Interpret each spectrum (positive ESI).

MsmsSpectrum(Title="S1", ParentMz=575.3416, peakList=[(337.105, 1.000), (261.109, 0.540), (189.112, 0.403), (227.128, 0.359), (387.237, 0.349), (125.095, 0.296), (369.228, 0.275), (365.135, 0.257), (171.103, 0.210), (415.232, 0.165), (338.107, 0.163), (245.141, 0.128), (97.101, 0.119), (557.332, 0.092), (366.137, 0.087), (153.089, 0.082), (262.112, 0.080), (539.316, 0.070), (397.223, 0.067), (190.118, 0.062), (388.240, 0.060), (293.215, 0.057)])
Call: Fragments: 387.237 C20H35O7+, 227.128 C12H19O4+, 189.112 C9H17O4+, 125.095 C8H13O+. Best ion formula, uncertain: C29H51O11+. tR 5.7 min.

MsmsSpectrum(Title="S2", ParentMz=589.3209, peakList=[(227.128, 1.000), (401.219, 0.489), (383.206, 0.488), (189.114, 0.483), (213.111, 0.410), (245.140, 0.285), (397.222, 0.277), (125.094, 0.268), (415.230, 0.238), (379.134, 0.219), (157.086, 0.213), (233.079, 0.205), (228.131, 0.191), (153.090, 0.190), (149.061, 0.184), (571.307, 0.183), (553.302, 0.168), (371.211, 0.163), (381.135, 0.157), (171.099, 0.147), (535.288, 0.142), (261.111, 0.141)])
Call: Mass differences fit H2O to 571.307, 2 H2O to 553.302, 3 H2O to 535.288. Best ion formula, uncertain: C29H49O12+. tR 5.6 min.

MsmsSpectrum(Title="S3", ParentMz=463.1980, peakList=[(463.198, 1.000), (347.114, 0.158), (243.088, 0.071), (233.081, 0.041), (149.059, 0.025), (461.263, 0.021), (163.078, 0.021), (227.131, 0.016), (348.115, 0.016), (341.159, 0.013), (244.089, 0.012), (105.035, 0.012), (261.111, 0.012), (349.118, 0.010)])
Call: Ion C22H32NaO9+, likely [M+Na]+ of C22H32O9; structure open. This scan alone may not settle the call. tR 5.4 min.

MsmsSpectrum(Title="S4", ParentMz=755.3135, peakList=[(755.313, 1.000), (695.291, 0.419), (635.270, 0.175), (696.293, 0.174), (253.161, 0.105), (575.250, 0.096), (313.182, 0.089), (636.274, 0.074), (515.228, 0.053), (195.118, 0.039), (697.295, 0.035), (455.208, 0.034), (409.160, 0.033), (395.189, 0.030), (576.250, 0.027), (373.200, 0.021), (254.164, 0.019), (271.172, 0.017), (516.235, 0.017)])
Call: Mass differences fit C2H4O2 to 695.291, C6H12O6 to 575.250. Fragments: 253.161 C18H21O+, 195.118 C15H15+. Best ion formula, uncertain: C34H52NaO17+. tR 5.5 min.

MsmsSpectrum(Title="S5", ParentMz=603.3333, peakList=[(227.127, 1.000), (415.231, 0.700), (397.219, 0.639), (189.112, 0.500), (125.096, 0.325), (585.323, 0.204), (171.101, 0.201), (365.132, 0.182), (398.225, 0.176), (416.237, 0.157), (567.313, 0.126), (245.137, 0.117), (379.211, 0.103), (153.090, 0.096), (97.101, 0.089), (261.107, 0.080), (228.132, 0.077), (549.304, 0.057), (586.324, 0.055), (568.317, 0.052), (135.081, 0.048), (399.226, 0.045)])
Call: Mass differences fit H2O to 585.323, 2 H2O to 567.313. Best ion formula, uncertain: C30H51O12+. This ion alone may not settle the call. tR 5.8 min.

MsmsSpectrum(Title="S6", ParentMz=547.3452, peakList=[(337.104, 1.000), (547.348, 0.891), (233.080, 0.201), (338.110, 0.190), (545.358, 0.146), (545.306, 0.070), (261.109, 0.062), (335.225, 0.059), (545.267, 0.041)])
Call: Best ion formula, uncertain: C28H51O10+. This scan alone may not settle the call. Much of the strong signal is not assigned to this ion. tR 5.8 min.

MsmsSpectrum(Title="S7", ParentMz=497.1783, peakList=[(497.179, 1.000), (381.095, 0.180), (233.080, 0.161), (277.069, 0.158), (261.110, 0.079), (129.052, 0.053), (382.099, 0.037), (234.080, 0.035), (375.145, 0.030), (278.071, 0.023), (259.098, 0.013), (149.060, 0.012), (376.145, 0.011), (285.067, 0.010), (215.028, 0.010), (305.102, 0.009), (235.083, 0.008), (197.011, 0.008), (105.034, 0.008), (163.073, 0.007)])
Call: Peaks explained: 381.095 C19H18NaO7+, 129.052 C4H10NaO3+. Ion C25H30NaO9+, likely [M+Na]+ of C25H30O9; structure open. Class: Benzene and substituted derivatives. tR 5.7 min.

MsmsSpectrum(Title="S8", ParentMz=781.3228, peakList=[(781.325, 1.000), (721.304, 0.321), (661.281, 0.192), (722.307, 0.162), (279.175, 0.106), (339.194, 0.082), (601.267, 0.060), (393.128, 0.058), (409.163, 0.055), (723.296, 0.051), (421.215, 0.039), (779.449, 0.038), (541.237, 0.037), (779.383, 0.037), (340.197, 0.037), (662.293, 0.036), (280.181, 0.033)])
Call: Mass differences fit C2H4O2 to 721.304. Best ion formula, uncertain: C36H54NaO17+. tR 5.7 min.

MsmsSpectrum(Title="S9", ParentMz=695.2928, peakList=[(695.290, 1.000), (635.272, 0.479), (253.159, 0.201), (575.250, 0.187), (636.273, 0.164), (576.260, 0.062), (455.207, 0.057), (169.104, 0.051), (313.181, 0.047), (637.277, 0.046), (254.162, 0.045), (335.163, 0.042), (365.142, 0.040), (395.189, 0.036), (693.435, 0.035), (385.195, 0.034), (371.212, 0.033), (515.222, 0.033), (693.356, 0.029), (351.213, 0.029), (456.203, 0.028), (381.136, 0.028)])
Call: Mass differences fit C2H4O2 to 635.272. Ion C32H48NaO15+, likely [M+Na]+ of C32H48O15; structure open. This scan alone may not settle the call. tR 5.5 min.

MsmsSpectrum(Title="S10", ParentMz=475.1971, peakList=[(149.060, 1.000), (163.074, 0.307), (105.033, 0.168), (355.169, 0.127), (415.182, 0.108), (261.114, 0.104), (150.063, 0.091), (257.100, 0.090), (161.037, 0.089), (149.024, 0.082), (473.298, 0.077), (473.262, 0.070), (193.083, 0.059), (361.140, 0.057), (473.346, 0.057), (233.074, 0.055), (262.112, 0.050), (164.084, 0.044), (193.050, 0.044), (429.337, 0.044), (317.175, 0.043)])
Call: Ion C25H31O9+, likely [M+H]+ of C25H30O9; structure open. Class: Benzene and substituted derivatives. This ion alone may not settle the call. tR 5.7 min.

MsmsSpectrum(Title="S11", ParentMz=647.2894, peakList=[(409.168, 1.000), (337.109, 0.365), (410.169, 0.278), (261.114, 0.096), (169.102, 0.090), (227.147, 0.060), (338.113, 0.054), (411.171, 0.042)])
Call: Best ion formula, uncertain: C30H47O15+. This ion alone may not settle the call. tR 5.4 min.

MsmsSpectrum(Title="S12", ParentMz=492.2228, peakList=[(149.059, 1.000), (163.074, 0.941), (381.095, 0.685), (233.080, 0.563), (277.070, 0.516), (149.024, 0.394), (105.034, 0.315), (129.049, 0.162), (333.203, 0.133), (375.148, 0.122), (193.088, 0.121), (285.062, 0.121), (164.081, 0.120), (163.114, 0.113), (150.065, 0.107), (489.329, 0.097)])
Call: Ion C25H34NO9+, likely [M+NH4]+ of C25H30O9; structure open. Class: Benzene and substituted derivatives. This ion alone may not settle the call. tR 5.7 min.

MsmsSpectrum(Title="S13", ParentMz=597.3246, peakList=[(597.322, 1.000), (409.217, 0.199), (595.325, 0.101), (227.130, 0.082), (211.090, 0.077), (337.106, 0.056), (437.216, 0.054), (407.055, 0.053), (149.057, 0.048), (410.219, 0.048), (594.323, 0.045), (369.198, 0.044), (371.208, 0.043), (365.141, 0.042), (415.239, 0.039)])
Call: Best ion formula, uncertain: C29H50NaO11+. tR 5.7 min.

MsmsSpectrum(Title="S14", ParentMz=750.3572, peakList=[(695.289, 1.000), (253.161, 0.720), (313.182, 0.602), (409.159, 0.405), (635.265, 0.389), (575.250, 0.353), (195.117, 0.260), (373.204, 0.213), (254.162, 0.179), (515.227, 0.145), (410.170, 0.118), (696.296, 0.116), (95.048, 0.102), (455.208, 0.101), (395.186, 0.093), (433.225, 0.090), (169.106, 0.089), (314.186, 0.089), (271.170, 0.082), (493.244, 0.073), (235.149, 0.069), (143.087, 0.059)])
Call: Not annotated. tR 5.5 min.

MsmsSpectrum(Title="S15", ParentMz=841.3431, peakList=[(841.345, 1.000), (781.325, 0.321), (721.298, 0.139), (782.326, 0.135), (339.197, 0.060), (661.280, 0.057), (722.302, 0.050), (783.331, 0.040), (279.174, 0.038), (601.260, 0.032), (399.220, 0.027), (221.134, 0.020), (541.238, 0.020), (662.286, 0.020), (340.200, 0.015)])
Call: Mass differences fit C2H4O2 to 781.325, C6H12O6 to 661.280. tR 5.7 min.

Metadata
Species: Homo sapiens
Instrument: maXis
Preparation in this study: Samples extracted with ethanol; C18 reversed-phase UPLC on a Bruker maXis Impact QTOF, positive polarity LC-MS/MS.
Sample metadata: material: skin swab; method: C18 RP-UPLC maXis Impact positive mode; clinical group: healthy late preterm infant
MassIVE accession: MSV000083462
